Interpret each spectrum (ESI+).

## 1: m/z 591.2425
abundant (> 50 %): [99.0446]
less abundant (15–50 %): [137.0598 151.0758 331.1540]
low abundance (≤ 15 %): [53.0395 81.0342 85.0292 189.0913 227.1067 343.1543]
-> Tentative formulas, best first: C30H39O12+ (84% of fragment height). Top candidate: [M+H]+ of C30H38O12. Assuming C30H39O12+: assigned ions: 343.1543 C20H23O5+, 331.1540 C19H23O5+, 227.1067 C15H15O2+, 189.0913 C12H13O2+, 151.0758 C9H11O2+, 137.0598 C8H9O2+, 99.0446 C5H7O2+, 85.0292 C4H5O2+, 81.0342 C5H5O+, 53.0395 C4H5+. Collision energy 27.5.

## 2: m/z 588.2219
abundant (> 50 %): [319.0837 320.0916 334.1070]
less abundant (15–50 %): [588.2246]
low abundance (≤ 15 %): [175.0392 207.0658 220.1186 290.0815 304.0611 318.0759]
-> Tentative formulas, best first: C33H34NO9+ (87% of fragment height); C25H38N3O11S+ (93% of fragment height). Collision energy 27.5.

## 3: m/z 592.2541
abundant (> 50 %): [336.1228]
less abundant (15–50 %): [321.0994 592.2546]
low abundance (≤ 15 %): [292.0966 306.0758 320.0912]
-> Tentative formulas, best first: C33H38NO9+ (100% of fragment height). Assuming C33H38NO9+: peaks explained: 336.1228 C20H18NO4+, 320.0912 C19H14NO4+, 292.0966 C18H14NO3+. Collision energy 27.5.

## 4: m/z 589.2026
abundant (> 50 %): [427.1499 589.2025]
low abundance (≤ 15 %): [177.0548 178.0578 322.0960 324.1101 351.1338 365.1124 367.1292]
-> Tentative formulas, best first: C28H33N2O12+ (100% of fragment height). Neutral losses: C6H10O5 to 427.1499. Collision energy 27.5.

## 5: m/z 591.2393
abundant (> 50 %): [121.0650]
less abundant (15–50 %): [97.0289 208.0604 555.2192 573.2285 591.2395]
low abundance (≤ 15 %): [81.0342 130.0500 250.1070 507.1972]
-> Tentative formulas, best first: C25H39N2O14+ (100% of fragment height). Assuming C25H39N2O14+: fragments: 573.2285 C25H37N2O13+, 555.2192 C25H35N2O12+, 507.1972 C24H31N2O10+, 250.1070 C13H16NO4+, 208.0604 C10H10NO4+, 130.0500 C5H8NO3+, 121.0650 C8H9O+, 97.0289 C5H5O2+, 81.0342 C5H5O+. Neutral losses: H2O to 573.2285, 2 H2O to 555.2192. Collision energy 27.5.

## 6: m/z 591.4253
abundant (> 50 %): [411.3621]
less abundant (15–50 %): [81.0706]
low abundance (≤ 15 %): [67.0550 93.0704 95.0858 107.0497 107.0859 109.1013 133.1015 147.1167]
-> Tentatively CCC(CCC(C)C1CCC2C3C(=O)C=C4CC(OC5OC(CO)C(O)C(O)C5O)CCC4(C)C3CCC12C)C(C)C or a related isomer (C35H58O7, [M+H]+). Class: Steroids and steroid derivatives. Collision energy 27.5.
Peak assignments: 411.3621 = C29H47O+; 147.1167 = C11H15+; 133.1015 = C10H13+; 109.1013 = C8H13+; 107.0859 = C8H11+; 107.0497 = C7H7O+; 95.0858 = C7H11+; 93.0704 = C7H9+; 81.0706 = C6H9+; 67.0550 = C5H7+
Chance of each structure for C35H58O7 [M+H]+: CCC(CCC(C)C1CCC2C3C(=O)C=C4CC(OC5OC(CO)C(O)C(O)C5O)CCC4(C)C3CCC12C)C(C)C, p=64%; something else, p=36%

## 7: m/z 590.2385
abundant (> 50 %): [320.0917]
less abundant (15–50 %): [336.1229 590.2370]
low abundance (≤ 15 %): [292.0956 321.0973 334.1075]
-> Tentative formulas, best first: C33H36NO9+ (100% of fragment height). Assuming C33H36NO9+: main product ions: 336.1229 C20H18NO4+, 320.0917 C19H14NO4+. Collision energy 27.5.

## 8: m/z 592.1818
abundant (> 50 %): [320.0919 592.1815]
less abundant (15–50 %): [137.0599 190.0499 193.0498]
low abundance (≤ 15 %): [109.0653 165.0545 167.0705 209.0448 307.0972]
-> Tentative formulas, best first: C31H30NO11+ (97% of fragment height). Assuming C31H30NO11+: assigned ions: 320.0919 C19H14NO4+, 307.0972 C19H15O4+, 209.0448 C10H9O5+, 193.0498 C10H9O4+, 190.0499 C10H8NO3+, 167.0705 C9H11O3+, 165.0545 C9H9O3+, 137.0599 C8H9O2+, 109.0653 C7H9O+. Collision energy 27.5.

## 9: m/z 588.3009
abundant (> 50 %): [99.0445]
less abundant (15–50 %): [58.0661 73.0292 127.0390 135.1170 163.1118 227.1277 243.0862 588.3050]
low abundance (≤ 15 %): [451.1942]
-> Tentative composition C28H46NO12+. Collision energy 27.5.
Peak assignments: 588.3050 = C28H46NO12+ precursor; 243.0862 = C11H15O6+; 227.1277 = C12H19O4+; 163.1118 = C11H15O+; 135.1170 = C10H15+; 127.0390 = C6H7O3+; 99.0445 = C5H7O2+; 73.0292 = C3H5O2+; 58.0661 = C3H8N+

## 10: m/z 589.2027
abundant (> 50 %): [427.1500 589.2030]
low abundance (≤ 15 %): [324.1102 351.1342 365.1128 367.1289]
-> Tentative formulas, best first: C28H33N2O12+ (100% of fragment height). Neutral losses: C6H10O5 to 427.1500. Collision energy 27.5.

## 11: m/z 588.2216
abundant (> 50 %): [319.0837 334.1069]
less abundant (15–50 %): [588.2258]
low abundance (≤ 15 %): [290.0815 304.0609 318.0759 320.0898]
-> Tentative formulas, best first: C33H34NO9+ (97% of fragment height). Collision energy 27.5.

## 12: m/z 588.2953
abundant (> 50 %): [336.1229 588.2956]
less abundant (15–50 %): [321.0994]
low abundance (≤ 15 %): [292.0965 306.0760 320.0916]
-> Tentative formulas, best first: C35H42NO7+ (100% of fragment height). Top candidate: [M+H]+ of C35H41NO7. Assuming C35H42NO7+: main product ions: 336.1229 C20H18NO4+, 320.0916 C19H14NO4+, 292.0965 C18H14NO3+. Collision energy 27.5.

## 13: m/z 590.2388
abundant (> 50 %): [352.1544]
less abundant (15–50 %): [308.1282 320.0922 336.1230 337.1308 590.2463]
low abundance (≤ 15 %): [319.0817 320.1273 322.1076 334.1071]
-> Tentative formulas, best first: C33H36NO9+ (96% of fragment height). Assuming C33H36NO9+: main product ions: 352.1544 C21H22NO4+, 336.1230 C20H18NO4+, 334.1071 C20H16NO4+, 322.1076 C19H16NO4+, 320.0922 C19H14NO4+, 319.0817 C16H15O7+, 308.1282 C19H18NO3+. Collision energy 27.5.

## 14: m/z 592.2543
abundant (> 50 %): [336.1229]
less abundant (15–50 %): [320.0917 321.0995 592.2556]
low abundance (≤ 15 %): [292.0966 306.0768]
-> Tentative formulas, best first: C33H38NO9+ (100% of fragment height). Assuming C33H38NO9+: peaks explained: 336.1229 C20H18NO4+, 320.0917 C19H14NO4+, 292.0966 C18H14NO3+. Collision energy 27.5.

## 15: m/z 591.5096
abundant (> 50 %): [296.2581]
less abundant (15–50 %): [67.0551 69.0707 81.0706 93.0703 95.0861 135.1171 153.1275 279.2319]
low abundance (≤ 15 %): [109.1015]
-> Tentative composition C36H67N2O4+. Collision energy 27.5.
Peak assignments: 296.2581 = C18H34NO2+; 279.2319 = C18H31O2+; 153.1275 = C10H17O+; 135.1171 = C10H15+; 109.1015 = C8H13+; 95.0861 = C7H11+; 93.0703 = C7H9+; 81.0706 = C6H9+; 69.0707 = C5H9+; 67.0551 = C5H7+

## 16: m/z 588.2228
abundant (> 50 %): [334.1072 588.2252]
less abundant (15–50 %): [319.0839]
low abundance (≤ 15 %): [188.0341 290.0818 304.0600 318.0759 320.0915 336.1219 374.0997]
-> Tentative formulas, best first: C33H34NO9+ (96% of fragment height). Assuming C33H34NO9+: peaks explained: 334.1072 C20H16NO4+, 320.0915 C19H14NO4+, 318.0759 C19H12NO4+, 290.0818 C18H12NO3+, 188.0341 C10H6NO3+. Collision energy 27.5.

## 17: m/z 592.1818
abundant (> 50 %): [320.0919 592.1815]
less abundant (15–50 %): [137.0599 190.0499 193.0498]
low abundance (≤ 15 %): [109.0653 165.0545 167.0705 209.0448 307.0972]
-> Tentative formulas, best first: C31H30NO11+ (97% of fragment height). Assuming C31H30NO11+: main product ions: 320.0919 C19H14NO4+, 307.0972 C19H15O4+, 209.0448 C10H9O5+, 193.0498 C10H9O4+, 190.0499 C10H8NO3+, 167.0705 C9H11O3+, 165.0545 C9H9O3+, 137.0599 C8H9O2+, 109.0653 C7H9O+. Collision energy 27.5.

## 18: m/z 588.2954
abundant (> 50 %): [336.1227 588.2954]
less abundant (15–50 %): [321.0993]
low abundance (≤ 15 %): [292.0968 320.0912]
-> Tentative formulas, best first: C35H42NO7+ (100% of fragment height). Top candidate: [M+H]+ of C35H41NO7. Assuming C35H42NO7+: assigned ions: 336.1227 C20H18NO4+, 320.0912 C19H14NO4+, 292.0968 C18H14NO3+. Collision energy 27.5.

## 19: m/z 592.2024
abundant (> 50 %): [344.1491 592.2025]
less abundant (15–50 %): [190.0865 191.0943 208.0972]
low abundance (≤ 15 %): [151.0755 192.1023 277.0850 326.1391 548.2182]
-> Ion C28H34NO13+, likely [M+H]+ of C28H33NO13; structure open. Collision energy 27.5.
Peak assignments: 592.2025 = C28H34NO13+ precursor; 344.1491 = C19H22NO5+; 326.1391 = C19H20NO4+; 277.0850 = C18H13O3+; 208.0972 = C11H14NO3+; 192.1023 = C11H14NO2+; 191.0943 = C11H13NO2+•; 190.0865 = C11H12NO2+; 151.0755 = C9H11O2+

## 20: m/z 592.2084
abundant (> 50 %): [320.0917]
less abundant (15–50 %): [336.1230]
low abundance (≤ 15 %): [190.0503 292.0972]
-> Tentative formulas, best first: C34H30N3O7+ (100% of fragment height). Collision energy 27.5.

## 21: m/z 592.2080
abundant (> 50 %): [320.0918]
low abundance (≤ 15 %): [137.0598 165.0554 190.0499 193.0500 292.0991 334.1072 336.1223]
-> Tentative formulas, best first: C34H30N3O7+ (100% of fragment height). Collision energy 27.5.

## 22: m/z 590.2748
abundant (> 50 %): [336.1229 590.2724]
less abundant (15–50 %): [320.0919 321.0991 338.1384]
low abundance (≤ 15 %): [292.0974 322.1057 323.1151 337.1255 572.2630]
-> Tentative formulas, best first: C34H40NO8+ (94% of fragment height); C26H44N3O10S+ (100% of fragment height). Assuming C34H40NO8+: assigned ions: 572.2630 C34H38NO7+, 338.1384 C20H20NO4+, 336.1229 C20H18NO4+, 320.0919 C19H14NO4+, 292.0974 C18H14NO3+. Collision energy 27.5.

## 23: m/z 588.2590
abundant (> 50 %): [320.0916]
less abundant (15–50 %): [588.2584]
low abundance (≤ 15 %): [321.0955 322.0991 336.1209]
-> Tentative formulas, best first: C27H43NO11P+ (100% of fragment height). Collision energy 27.5.

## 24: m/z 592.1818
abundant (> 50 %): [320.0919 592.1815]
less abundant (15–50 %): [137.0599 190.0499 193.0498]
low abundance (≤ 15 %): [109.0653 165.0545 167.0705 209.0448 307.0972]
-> Tentative formulas, best first: C31H30NO11+ (97% of fragment height). Assuming C31H30NO11+: peaks explained: 320.0919 C19H14NO4+, 307.0972 C19H15O4+, 209.0448 C10H9O5+, 193.0498 C10H9O4+, 190.0499 C10H8NO3+, 167.0705 C9H11O3+, 165.0545 C9H9O3+, 137.0599 C8H9O2+, 109.0653 C7H9O+. Collision energy 27.5.

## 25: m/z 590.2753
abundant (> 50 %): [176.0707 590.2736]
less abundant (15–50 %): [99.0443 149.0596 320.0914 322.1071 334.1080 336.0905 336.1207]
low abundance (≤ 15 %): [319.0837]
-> Tentative formulas, best first: C29H45NNaO8S+ (100% of fragment height). Low-mass fragments fit 99.0443 C5H7O2+. Collision energy 27.5.

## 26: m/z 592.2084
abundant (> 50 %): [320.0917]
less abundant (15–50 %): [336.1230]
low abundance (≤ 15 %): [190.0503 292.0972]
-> Tentative formulas, best first: C34H30N3O7+ (100% of fragment height). Collision energy 27.5.

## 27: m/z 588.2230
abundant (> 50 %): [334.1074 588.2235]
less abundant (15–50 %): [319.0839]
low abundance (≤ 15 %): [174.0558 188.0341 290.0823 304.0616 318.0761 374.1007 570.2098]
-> Tentative formulas, best first: C33H34NO9+ (92% of fragment height). Assuming C33H34NO9+: assigned ions: 334.1074 C20H16NO4+, 318.0761 C19H12NO4+, 290.0823 C18H12NO3+, 188.0341 C10H6NO3+. Collision energy 27.5.

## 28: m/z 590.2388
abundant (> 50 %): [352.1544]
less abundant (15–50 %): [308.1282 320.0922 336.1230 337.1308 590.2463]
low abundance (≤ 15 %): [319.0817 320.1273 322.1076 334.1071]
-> Tentative formulas, best first: C33H36NO9+ (96% of fragment height). Assuming C33H36NO9+: fragments: 352.1544 C21H22NO4+, 336.1230 C20H18NO4+, 334.1071 C20H16NO4+, 322.1076 C19H16NO4+, 320.0922 C19H14NO4+, 319.0817 C16H15O7+, 308.1282 C19H18NO3+. Collision energy 27.5.

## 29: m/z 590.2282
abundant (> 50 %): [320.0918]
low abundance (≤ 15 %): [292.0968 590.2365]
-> Tentative composition C35H32N3O6+. Collision energy 27.5.
Peak assignments: 320.0918 = C19H14NO4+; 292.0968 = C18H14NO3+

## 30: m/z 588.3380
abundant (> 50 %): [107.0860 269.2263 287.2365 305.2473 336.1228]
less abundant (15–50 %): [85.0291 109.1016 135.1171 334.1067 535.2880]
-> Composition C29H50NO11+; not identified further. Class: Prenol lipids. Collision energy 27.5.
Peak assignments: 305.2473 = C20H33O2+; 287.2365 = C20H31O+; 269.2263 = C20H29+; 135.1171 = C10H15+; 109.1016 = C8H13+; 107.0860 = C8H11+; 85.0291 = C4H5O2+

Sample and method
Study organism: Coptis chinensis
Instrument: Q Exactive
Data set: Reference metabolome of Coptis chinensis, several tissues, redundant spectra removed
